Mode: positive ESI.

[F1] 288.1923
[86.096]=999 <C5H12N+>; [175.108]=254 <C7H15N2O3+>; [171.113]=217 <C8H15N2O2+>; [129.102]=83 <C6H13N2O+>; [288.192]=73 <C13H26N3O4+ precursor>; [118.086]=68 <C5H12NO2+>; [143.117]=48 <C7H15N2O+>; [87.100]=44
Call: [M+H]+ of C13H25N3O4; a weak lead is Ile-Gly-Val, CCC(C)C(N)C(=O)NCC(=O)NC(C(=O)O)C(C)C or something close to it. Class: Polypeptides. tR 2.2 min.
Ranked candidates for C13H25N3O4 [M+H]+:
Ile-Gly-Val, CCC(C)C(N)C(=O)NCC(=O)NC(C(=O)O)C(C)C: 0.56
Leu-Gly-Val, CC(C)CC(N)C(=O)NCC(=O)NC(C(=O)O)C(C)C: 0.06
something else: 0.38

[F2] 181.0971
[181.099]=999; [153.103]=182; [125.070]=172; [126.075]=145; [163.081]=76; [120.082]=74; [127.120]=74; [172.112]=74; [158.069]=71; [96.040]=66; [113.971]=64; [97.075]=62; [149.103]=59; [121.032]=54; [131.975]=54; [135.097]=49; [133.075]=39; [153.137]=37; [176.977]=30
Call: Fragments with one fitting formula: 153.103 C8H13N2O+. tR 2.2 min.

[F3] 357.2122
[86.096]=999 <C5H12N+>; [148.060]=994 <C5H10NO4+>; [226.118]=961 <C10H16N3O3+>; [129.101]=825 <C6H13N2O+>; [84.044]=564 <C4H6NO+>; [339.202]=361 <C16H27N4O4+>; [84.080]=341 <C5H10N+>; [102.055]=334 <C4H8NO2+>; [130.050]=275 <C5H8NO3+>; [213.148]=257 <C12H21O3+>; [228.171]=224 <C11H22N3O2+>; [261.144]=222 <C11H21N2O5+>; [342.251]=197; [115.087]=196 <C5H11N2O+>; [227.143]=188; [198.125]=151; [322.177]=118 <C16H24N3O4+>; [325.221]=97; [261.173]=97; [197.128]=87 <C10H17N2O2+>; [183.148]=82 <C10H19N2O+>; [210.161]=77 <C11H20N3O+>; [130.106]=64; [101.106]=63 <C5H13N2+>; [340.205]=62; [87.096]=62; [181.133]=60 <C10H17N2O+>; [294.179]=58 <C15H24N3O3+>; [101.072]=57 <C4H9N2O+>; [211.143]=50 <C11H19N2O2+>; [149.066]=49; [244.165]=47 <C11H22N3O3+>; [313.259]=43; [116.069]=42; [200.177]=41; [243.145]=40 <C10H19N4O3+>
Call: C16H29N4O5+; most likely C16H28N4O5 as [M+H]+. No structure assigned. tR 2.3 min.

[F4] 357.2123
[334.143]=999; [86.096]=516 <C5H12N+>; [129.102]=489 <C6H13N2O+>; [84.044]=419 <C4H6NO+>; [84.081]=416 <C5H10N+>; [226.118]=390 <C10H16N3O3+>; [148.059]=314 <C5H10NO4+>; [110.071]=215 <C5H8N3+>; [244.163]=189 <C11H22N3O3+>; [130.050]=169 <C5H8NO3+>; [339.199]=160 <C16H27N4O4+>; [102.056]=142 <C4H8NO2+>; [120.080]=137 <C8H10N+>; [101.068]=134; [213.148]=130 <C12H21O3+>; [174.064]=127; [261.145]=121 <C11H21N2O5+>; [348.136]=119; [328.677]=118; [136.074]=98; [294.180]=96 <C15H24N3O3+>; [115.086]=94 <C5H11N2O+>; [217.133]=94 <C13H17N2O+>; [228.168]=89 <C11H22N3O2+>; [227.143]=88; [342.252]=88; [198.122]=88 <C9H16N3O2+>; [116.070]=84 <C5H10NO2+>; [292.127]=83; [156.077]=80 <C6H10N3O2+>; [214.132]=80 <C13H16N3+>; [227.116]=79 <C14H15N2O+>; [322.174]=79 <C16H24N3O4+>; [200.174]=78 <C10H22N3O+>; [189.124]=76 <C8H17N2O3+>; [313.135]=72
Call: C16H29N4O5+; most likely C16H28N4O5 as [M+H]+. No structure assigned. tR 2.3 min.

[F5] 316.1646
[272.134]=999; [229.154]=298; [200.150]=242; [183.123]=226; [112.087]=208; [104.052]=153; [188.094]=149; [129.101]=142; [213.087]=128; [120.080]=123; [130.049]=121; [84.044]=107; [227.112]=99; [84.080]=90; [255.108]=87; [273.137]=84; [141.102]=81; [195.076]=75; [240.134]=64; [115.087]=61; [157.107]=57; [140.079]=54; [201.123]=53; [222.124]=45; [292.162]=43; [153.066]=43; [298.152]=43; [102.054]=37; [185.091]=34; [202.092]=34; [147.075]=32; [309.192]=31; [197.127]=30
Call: Fragments with one fitting formula: 115.087 C5H11N2O+, 84.080 C5H10N+. tR 2.3 min.

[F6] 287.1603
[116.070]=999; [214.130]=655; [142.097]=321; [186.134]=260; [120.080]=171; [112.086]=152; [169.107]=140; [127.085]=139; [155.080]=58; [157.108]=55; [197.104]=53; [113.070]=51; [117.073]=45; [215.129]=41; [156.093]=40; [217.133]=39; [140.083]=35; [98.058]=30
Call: Fragments with one fitting formula: 116.070 C5H10NO2+. Candidate ion formulas, none certain: C13H23N2O5+, score 0.31. tR 2.4 min.

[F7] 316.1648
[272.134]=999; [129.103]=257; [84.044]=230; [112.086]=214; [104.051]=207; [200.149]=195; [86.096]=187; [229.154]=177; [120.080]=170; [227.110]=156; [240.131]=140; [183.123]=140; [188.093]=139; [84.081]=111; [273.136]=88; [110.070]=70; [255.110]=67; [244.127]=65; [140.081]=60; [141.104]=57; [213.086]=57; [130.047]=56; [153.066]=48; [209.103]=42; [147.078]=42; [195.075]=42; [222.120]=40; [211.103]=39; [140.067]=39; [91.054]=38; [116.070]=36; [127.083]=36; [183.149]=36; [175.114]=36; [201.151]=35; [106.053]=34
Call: Fragments with one fitting formula: 86.096 C5H12N+, 84.081 C5H10N+, 84.044 C4H6NO+. tR 2.4 min.

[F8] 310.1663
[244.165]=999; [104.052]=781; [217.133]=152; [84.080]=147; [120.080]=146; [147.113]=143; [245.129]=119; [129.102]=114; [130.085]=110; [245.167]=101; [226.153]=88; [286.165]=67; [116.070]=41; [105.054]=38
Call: Tentative composition C16H24NO5+. Possibly formed in the source. Some main peaks are unassigned, so the spectrum may be mixed. tR 2.4 min.

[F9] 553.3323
[244.129]=999 <C10H18N3O4+>; [553.332]=628 <C26H45N6O7+ precursor>; [245.114]=293; [147.076]=194 <C5H11N2O3+>; [211.144]=140 <C11H19N2O2+>; [183.149]=117 <C10H19N2O+>; [130.050]=72 <C5H8NO3+>; [310.211]=64; [136.075]=62 <C8H10NO+>; [343.196]=62; [120.080]=59 <C8H10N+>; [86.096]=48 <C5H12N+>; [169.134]=46 <C9H17N2O+>; [227.101]=43; [440.249]=37
Call: [M+H]+ of C26H44N6O7; a weak lead is CC(C)CC(N)C(=O)N1CCCC1C(=O)NC(C(=O)N1CCCC1C(=O)NC(CCC(N)=O)C(=O)O)C(C)C or something close to it. tR 2.4 min.
Ranked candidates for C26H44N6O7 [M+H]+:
CC(C)CC(N)C(=O)N1CCCC1C(=O)NC(C(=O)N1CCCC1C(=O)NC(CCC(N)=O)C(=O)O)C(C)C: 0.58
CCC(C)C(N)C(=O)N1CCCC1C(=O)NC(C(=O)N1CCCC1C(=O)NC(CCC(N)=O)C(=O)O)C(C)C (in silico): 0.05
something else: 0.37

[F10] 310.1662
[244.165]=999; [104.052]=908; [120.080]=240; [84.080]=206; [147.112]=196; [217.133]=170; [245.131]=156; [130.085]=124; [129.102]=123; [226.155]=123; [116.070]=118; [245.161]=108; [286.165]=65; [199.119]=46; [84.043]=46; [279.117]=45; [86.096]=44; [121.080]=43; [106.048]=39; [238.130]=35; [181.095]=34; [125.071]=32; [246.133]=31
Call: Tentative composition C16H24NO5+. Possibly formed in the source. tR 2.4 min.

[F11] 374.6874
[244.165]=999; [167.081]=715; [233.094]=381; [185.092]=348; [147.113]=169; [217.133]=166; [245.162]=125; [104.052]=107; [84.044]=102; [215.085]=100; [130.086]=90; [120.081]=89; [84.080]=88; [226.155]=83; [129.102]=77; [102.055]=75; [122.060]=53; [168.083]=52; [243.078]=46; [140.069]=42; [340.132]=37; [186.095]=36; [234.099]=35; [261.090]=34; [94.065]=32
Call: Fragments with one fitting formula: 102.055 C4H8NO2+, 84.080 C5H10N+. tR 2.4 min.

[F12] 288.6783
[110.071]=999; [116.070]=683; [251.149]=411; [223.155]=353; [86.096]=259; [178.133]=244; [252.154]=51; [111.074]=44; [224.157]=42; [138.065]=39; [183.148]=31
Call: Fragments with one fitting formula: 86.096 C5H12N+. tR 2.5 min.

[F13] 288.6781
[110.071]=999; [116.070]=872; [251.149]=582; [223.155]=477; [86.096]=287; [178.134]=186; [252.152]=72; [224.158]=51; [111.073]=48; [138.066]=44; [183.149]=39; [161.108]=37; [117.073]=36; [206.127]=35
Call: Fragments with one fitting formula: 86.096 C5H12N+. tR 2.5 min.

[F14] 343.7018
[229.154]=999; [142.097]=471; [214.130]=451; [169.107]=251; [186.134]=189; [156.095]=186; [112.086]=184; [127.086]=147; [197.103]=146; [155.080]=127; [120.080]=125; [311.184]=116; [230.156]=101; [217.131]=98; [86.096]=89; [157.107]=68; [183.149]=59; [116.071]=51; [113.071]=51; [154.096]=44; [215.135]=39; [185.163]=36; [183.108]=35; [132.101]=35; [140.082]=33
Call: Fragments with one fitting formula: 116.071 C5H10NO2+, 113.071 C5H9N2O+, 86.096 C5H12N+. tR 2.6 min.

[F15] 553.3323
[326.206]=999; [229.154]=294 <C11H21N2O3+>; [327.210]=168; [200.139]=134 <C9H18N3O2+>; [228.133]=57 <C10H18N3O3+>; [325.187]=47 <C15H25N4O4+>; [155.118]=39; [86.096]=39; [437.732]=36; [230.156]=32; [141.100]=30
Call: [M+H]+ of C26H44N6O7; a weak lead is CCC(C)C(NC(=O)C(N)CC(N)=O)C(=O)N1CCCC1C(=O)N1CCCC1C(=O)NC(CC(C)C)C(=O)O or something close to it. Class: Polypeptides. tR 2.6 min.
Ranked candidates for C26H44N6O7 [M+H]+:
CCC(C)C(NC(=O)C(N)CC(N)=O)C(=O)N1CCCC1C(=O)N1CCCC1C(=O)NC(CC(C)C)C(=O)O: 0.30
CCC(C)C(NC(=O)C1CCCN1C(=O)C1CCCN1C(=O)C(NC(=O)C(N)CC(N)=O)C(C)CC)C(=O)O (in silico): 0.10
something else: 0.60

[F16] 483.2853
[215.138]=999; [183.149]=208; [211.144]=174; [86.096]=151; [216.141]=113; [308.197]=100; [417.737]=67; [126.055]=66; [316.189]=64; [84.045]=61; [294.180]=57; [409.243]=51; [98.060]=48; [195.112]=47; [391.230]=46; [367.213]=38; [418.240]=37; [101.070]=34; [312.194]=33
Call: Fragments with one fitting formula: 86.096 C5H12N+, 84.045 C4H6NO+. tR 2.6 min.

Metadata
Source given for the study: Escherichia coli
MS platform: maXis 4G
Sample: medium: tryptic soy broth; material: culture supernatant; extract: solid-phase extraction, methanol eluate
Dataset: AMG Bloom Attack
